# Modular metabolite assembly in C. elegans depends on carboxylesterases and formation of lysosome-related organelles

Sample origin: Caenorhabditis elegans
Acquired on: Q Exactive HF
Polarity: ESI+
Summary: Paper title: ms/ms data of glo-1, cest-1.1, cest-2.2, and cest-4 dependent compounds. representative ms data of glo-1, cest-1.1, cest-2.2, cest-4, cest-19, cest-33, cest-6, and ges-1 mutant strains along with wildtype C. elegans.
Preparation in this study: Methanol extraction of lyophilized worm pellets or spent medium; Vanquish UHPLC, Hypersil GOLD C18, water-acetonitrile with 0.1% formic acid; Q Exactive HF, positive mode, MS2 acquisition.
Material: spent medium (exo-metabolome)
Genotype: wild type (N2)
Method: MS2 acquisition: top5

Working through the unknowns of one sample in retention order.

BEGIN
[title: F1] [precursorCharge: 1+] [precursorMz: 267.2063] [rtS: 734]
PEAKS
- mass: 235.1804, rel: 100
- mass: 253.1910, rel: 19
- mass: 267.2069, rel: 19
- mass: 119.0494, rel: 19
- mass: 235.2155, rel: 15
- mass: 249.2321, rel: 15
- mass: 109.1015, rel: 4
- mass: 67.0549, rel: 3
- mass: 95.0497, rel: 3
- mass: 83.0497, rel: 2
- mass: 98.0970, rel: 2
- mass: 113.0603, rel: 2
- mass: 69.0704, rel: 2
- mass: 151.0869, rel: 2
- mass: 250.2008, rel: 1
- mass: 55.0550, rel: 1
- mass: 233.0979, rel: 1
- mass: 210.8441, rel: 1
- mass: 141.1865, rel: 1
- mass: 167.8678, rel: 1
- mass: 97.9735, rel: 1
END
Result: C15H27N2O2+; most likely C15H26N2O2 as [M+H]+. No structure assigned.
Peak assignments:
- 119.0494 = C8H7O+
- 235.1804 = C14H23N2O+
- 253.1910 = C14H25N2O2+
- 267.2069 = precursor

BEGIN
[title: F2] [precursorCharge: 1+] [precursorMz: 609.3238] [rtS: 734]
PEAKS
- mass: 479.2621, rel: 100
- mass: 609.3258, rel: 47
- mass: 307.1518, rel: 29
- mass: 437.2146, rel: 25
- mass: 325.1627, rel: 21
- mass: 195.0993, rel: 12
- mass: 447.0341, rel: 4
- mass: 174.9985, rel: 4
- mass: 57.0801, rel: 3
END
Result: Tentative formulas, best first: C30H50NaO11+ (83% of fragment height). Top candidate: [M+Na]+ of C30H50O11. Assuming C30H50NaO11+: main product ions: 479.2621 C24H40NaO8+, 437.2146 C21H34NaO8+, 325.1627 C15H26NaO6+, 307.1518 C15H24NaO5+, 195.0993 C9H16NaO3+. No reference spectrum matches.

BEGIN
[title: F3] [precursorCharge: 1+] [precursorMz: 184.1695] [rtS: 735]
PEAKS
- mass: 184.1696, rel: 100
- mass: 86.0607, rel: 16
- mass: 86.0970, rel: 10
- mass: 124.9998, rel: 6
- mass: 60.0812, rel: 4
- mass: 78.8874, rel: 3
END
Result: C11H22NO+; most likely C11H21NO as [M+H]+. No structure assigned.
Ranked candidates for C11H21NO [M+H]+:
- N-propan-2-yloct-2-enamide, CCCCCC=CC(=O)NC(C)C, p=0.27
- 1-piperidin-1-ylhexan-1-one, CCCCCC(=O)N1CCCCC1, p=0.04
- not listed, p=0.69
Peak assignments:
- 60.0812 = C3H10N+
- 86.0607 = C4H8NO+
- 86.0970 = C5H12N+
- 184.1696 = precursor

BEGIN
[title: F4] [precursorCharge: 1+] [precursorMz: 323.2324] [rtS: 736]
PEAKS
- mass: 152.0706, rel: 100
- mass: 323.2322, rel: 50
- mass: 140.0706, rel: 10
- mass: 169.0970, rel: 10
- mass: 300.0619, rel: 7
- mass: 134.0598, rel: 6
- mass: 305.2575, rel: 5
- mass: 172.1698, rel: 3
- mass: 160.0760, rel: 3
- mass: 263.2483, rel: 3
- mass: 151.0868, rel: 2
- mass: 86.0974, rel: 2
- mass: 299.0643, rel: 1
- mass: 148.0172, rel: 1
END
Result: Tentative formulas, best first: C18H31N2O3+ (58% of fragment height). Top candidate: [M+H]+ of C18H30N2O3. Assuming C18H31N2O3+: fragment formulas: 169.0970 C8H13N2O2+, 152.0706 C8H10NO2+, 140.0706 C7H10NO2+, 134.0598 C8H8NO+. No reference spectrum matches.

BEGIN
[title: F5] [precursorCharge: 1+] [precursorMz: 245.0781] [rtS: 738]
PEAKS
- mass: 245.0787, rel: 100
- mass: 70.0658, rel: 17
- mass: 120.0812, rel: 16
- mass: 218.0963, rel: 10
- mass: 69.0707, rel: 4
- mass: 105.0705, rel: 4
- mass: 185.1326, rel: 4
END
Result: By mass alone: 105.0705 C8H9+, 70.0658 C4H8N+. Possible markers: 70.0658 (proline immonium). No formula scored well. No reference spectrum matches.

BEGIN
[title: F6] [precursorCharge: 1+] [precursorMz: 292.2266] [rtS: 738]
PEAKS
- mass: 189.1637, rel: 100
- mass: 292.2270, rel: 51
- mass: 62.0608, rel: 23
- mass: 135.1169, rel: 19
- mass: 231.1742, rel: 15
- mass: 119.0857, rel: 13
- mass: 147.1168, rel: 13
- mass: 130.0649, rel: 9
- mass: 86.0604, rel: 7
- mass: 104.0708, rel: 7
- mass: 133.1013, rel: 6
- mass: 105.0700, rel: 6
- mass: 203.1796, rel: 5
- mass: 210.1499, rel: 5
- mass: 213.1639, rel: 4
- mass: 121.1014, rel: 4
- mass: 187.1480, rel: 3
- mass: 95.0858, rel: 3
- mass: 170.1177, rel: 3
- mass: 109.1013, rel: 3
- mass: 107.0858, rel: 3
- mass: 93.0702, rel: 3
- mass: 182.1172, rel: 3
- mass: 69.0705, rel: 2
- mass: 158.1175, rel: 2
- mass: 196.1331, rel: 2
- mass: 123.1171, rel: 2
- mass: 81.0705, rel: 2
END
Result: Tentatively the lipid NAE 16:3;O (C18H31NO3, [M+H-H2O]+).
Peak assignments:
- 62.0608 = C2H8NO+
- 86.0604 = C4H8NO+
- 104.0708 = C4H10NO2+
- 105.0700 = C8H9+
- 119.0857 = C9H11+
- 130.0649 = C9H8N+
- 133.1013 = C10H13+
- 135.1169 = C10H15+
- 147.1168 = C11H15+
- 189.1637 = C14H21+
- 203.1796 = C15H23+
- 210.1499 = C12H20NO2+
- 231.1742 = C16H23O+
- 292.2270 = precursor

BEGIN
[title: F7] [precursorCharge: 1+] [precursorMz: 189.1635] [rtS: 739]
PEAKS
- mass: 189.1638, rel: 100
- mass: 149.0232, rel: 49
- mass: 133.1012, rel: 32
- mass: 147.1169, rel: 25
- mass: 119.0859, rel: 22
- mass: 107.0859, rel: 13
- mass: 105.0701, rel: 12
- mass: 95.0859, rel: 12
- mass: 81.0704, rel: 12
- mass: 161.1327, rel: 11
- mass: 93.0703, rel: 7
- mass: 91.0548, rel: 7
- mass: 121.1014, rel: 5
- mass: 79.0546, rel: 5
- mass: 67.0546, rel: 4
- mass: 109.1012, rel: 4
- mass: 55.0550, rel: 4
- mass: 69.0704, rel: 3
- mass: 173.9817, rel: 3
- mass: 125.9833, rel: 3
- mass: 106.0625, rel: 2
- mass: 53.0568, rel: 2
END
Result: Ion formula C14H21+; adduct and structure open.
Ranked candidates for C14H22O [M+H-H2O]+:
- C=C(C)C1CCC2(C)CCC(O)C=C2C1, p=0.07
- CC1(O)CCC2C=CCC3C(C21)C3(C)C (in silico), p=0.03
- CC1=CC2(C=CC(C)O2)C(C(C)C)CC1, p=0.03
- not listed, p=0.87
Peak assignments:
- 55.0550 = C4H7+
- 67.0546 = C5H7+
- 69.0704 = C5H9+
- 79.0546 = C6H7+
- 81.0704 = C6H9+
- 91.0548 = C7H7+
- 93.0703 = C7H9+
- 95.0859 = C7H11+
- 105.0701 = C8H9+
- 107.0859 = C8H11+
- 109.1012 = C8H13+
- 119.0859 = C9H11+
- 121.1014 = C9H13+
- 133.1012 = C10H13+
- 147.1169 = C11H15+
- 161.1327 = C12H17+
- 189.1638 = precursor

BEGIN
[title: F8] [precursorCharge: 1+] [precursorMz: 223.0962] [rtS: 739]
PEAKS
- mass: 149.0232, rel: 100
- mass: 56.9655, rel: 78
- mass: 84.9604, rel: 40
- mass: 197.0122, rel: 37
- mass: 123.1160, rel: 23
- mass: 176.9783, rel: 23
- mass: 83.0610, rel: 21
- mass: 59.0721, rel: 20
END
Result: [M+H]+ of C12H14O4; best candidate, uncertain: Diethyl phthalate, CCOC(=O)c1ccccc1C(=O)OCC.

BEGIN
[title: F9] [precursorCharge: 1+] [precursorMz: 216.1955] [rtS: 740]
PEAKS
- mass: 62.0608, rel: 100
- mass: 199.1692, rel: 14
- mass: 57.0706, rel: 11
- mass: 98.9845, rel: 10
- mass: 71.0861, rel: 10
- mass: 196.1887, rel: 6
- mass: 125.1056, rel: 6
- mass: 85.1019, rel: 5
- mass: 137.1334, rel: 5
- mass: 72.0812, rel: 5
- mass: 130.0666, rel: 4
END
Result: [M+H]+ of C12H25NO2; best candidate, uncertain: NAE 10:0, CCCCCCCCCC(=O)NCCO.
Ranked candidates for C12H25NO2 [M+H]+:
- NAE 10:0, CCCCCCCCCC(=O)NCCO, p=0.63
- 1-(2-hydroxyethylamino)dec-1-en-2-ol, CCCCCCCCC(O)=CNCCO, p=0.03
- not listed, p=0.34
Peak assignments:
- 57.0706 = C4H9+
- 62.0608 = C2H8NO+
- 71.0861 = C5H11+
- 72.0812 = C4H10N+
- 85.1019 = C6H13+
- 137.1334 = C10H17+
- 199.1692 = C12H23O2+

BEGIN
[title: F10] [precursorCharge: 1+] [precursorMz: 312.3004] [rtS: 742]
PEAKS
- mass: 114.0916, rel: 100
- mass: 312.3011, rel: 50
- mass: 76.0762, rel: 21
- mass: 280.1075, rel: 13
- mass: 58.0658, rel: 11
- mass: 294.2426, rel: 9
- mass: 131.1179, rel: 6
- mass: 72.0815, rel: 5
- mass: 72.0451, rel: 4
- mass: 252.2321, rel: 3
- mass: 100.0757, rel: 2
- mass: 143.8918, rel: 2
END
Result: Tentative formulas, best first: C18H38N3O+ (73% of fragment height). Top candidate: [M+H]+ of C18H37N3O. Assuming C18H38N3O+: main product ions: 131.1179 C6H15N2O+, 114.0916 C6H12NO+, 76.0762 C3H10NO+, 72.0815 C4H10N+, 72.0451 C3H6NO+, 58.0658 C3H8N+. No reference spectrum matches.

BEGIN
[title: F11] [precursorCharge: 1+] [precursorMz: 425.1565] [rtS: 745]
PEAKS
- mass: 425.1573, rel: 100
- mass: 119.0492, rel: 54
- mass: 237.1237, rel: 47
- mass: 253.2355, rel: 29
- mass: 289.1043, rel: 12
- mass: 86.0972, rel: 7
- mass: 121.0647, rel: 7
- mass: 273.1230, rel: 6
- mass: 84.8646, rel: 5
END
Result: By mass alone: 121.0647 C8H9O+, 86.0972 C5H12N+. No formula scored well. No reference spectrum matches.

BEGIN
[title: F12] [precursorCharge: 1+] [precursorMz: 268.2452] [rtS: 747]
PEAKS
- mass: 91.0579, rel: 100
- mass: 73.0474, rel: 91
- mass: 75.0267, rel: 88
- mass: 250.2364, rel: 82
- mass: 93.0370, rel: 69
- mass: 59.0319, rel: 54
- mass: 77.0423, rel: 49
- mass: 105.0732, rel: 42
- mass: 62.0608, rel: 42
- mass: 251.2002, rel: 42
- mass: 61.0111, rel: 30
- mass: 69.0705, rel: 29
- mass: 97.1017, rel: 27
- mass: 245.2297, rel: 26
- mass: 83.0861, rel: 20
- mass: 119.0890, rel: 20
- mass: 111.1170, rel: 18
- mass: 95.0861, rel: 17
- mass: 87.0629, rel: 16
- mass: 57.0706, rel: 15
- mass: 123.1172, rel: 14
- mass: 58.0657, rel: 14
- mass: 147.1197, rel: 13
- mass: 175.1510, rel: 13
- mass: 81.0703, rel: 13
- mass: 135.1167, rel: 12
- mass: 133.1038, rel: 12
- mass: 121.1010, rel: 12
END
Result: Losses from the precursor: H2O to 250.2364. By mass alone: 58.0657 C3H8N+, 57.0706 C4H9+. No formula scored well. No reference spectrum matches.

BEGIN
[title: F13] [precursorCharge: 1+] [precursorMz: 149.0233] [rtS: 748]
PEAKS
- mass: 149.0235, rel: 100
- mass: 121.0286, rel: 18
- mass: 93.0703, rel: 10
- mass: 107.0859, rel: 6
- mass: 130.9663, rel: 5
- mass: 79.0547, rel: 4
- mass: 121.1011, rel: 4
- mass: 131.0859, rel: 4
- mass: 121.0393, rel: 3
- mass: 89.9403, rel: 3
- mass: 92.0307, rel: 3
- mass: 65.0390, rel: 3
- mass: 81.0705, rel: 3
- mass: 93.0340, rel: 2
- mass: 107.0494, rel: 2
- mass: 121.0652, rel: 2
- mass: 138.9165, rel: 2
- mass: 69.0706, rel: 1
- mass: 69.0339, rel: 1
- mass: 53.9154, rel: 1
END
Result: Ion formula C8H5O3+; adduct and structure open.

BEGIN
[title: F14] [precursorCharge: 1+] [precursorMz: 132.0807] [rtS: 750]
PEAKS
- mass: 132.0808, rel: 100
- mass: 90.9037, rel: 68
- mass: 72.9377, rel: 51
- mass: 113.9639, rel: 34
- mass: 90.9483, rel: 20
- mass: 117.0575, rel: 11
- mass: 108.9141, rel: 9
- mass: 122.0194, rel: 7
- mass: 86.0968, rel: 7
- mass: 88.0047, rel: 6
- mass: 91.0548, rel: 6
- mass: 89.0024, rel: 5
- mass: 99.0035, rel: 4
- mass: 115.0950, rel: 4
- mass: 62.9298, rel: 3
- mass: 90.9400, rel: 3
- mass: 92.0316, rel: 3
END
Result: Tentative composition C9H10N+. Some main peaks are unassigned, so the spectrum may be mixed.

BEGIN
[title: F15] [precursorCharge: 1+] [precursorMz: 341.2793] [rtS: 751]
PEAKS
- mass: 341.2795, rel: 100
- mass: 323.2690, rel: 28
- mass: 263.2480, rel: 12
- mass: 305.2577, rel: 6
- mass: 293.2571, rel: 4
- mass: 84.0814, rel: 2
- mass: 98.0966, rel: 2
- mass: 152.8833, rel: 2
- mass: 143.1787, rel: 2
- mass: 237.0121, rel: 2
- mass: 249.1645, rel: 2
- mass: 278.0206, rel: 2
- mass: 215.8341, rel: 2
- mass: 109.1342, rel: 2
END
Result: Tentative composition C19H37N2O3+.

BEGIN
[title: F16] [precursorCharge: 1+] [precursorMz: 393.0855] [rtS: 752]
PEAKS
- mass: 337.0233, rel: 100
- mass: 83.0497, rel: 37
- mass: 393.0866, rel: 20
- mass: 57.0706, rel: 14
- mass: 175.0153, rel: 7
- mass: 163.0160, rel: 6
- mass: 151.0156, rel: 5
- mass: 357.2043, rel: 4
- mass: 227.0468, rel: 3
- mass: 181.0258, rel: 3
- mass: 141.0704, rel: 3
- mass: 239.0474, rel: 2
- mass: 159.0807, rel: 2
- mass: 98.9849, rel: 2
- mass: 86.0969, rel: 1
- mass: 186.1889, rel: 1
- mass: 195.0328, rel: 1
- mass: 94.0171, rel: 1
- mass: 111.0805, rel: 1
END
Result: Losses from the precursor: C4H8 to 337.0233. By mass alone: 83.0497 C5H7O+. No formula scored well. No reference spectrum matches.

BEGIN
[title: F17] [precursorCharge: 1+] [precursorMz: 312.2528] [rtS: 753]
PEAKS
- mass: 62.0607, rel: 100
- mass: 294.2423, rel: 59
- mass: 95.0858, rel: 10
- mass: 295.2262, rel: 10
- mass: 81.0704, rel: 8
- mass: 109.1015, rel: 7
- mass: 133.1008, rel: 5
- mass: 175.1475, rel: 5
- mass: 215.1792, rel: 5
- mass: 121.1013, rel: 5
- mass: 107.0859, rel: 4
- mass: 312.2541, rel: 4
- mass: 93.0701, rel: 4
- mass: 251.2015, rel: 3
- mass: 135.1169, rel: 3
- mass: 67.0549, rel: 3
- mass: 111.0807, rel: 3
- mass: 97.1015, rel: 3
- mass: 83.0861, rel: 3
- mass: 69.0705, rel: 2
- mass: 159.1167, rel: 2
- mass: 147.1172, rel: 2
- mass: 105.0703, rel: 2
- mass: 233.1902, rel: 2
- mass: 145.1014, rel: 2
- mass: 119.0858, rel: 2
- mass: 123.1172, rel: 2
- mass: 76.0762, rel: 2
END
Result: Tentatively the lipid NAE 16:2;O (C18H33NO3, [M+H]+).
Peak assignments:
- 62.0607 = C2H8NO+
- 81.0704 = C6H9+
- 95.0858 = C7H11+
- 107.0859 = C8H11+
- 109.1015 = C8H13+
- 121.1013 = C9H13+
- 133.1008 = C10H13+
- 215.1792 = C16H23+
- 312.2541 = precursor

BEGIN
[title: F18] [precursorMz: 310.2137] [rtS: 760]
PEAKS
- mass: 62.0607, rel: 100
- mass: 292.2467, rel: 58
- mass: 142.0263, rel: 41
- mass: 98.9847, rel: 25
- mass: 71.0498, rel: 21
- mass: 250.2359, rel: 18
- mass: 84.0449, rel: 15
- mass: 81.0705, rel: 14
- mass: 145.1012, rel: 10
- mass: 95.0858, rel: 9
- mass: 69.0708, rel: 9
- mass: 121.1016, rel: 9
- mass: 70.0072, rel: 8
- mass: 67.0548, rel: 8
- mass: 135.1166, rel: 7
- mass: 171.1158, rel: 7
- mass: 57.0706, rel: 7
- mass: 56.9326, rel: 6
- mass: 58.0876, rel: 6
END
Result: By mass alone: 145.1012 C11H13+, 121.1016 C9H13+, 95.0858 C7H11+, 84.0449 C4H6NO+, 81.0705 C6H9+, 71.0498 C4H7O+, 67.0548 C5H7+, 62.0607 C2H8NO+. Possible markers: 84.0449 (glutamate or glutamine fragment). No formula scored well. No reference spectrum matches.

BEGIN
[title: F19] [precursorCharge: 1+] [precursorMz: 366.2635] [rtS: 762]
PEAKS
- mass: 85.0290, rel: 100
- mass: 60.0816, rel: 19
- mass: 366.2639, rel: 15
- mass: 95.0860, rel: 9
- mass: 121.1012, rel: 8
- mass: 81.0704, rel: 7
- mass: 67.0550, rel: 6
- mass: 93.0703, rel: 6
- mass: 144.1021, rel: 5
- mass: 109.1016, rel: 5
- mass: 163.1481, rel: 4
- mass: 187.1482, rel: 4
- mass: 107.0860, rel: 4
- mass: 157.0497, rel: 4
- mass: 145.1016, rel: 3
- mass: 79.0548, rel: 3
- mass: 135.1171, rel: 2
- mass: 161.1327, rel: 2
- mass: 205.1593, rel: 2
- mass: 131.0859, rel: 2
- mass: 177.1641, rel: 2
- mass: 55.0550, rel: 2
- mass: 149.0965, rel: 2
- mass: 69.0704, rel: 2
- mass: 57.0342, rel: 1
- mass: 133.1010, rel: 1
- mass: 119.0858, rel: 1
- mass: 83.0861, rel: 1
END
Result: Tentatively the lipid CAR 14:3 (C21H35NO4, [M+H]+).
Peak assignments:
- 60.0816 = C3H10N+
- 67.0550 = C5H7+
- 81.0704 = C6H9+
- 85.0290 = C4H5O2+
- 93.0703 = C7H9+
- 95.0860 = C7H11+
- 107.0860 = C8H11+
- 109.1016 = C8H13+
- 121.1012 = C9H13+
- 144.1021 = C7H14NO2+
- 157.0497 = C7H9O4+
- 163.1481 = C12H19+
- 187.1482 = C14H19+
- 366.2639 = precursor
